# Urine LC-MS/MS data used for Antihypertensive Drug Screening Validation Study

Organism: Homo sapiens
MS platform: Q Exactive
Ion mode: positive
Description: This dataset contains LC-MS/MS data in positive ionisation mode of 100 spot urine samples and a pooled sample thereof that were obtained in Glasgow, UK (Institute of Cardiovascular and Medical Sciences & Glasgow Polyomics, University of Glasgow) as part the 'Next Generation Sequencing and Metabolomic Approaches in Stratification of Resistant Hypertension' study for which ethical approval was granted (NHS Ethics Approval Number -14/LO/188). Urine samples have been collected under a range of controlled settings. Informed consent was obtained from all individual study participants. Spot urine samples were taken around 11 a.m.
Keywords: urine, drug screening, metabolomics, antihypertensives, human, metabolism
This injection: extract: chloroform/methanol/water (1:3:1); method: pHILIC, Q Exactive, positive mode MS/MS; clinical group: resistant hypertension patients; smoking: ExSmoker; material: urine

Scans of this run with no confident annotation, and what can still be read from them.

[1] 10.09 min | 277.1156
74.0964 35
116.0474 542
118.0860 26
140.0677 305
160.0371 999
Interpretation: No formula scored well. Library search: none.

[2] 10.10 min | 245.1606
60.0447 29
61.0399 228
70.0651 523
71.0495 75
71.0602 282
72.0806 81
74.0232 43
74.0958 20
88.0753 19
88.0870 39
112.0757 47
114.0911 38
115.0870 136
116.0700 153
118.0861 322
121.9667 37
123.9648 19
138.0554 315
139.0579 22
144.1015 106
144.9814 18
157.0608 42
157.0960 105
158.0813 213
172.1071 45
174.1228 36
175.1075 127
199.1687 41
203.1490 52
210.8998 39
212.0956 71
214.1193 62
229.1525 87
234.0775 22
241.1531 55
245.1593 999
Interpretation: Fragments with one fitting formula: 158.0813 C7H12NO3+, 157.0608 C6H9N2O3+, 144.1015 C7H14NO2+, 118.0861 C5H12NO2+, 115.0870 C5H11N2O+, 114.0911 C6H12NO+, 112.0757 C6H10NO+, 88.0870 C3H10N3+, 74.0232 C2H4NO2+, 72.0806 C4H10N+, 71.0602 C3H7N2+, 70.0651 C4H8N+, 60.0447 C2H6NO+. No formula scored well. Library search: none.

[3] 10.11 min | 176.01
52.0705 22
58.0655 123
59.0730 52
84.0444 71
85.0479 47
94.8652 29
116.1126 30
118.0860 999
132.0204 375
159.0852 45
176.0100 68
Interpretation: Fragments with one fitting formula: 84.0444 C4H6NO+. No formula scored well. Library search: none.
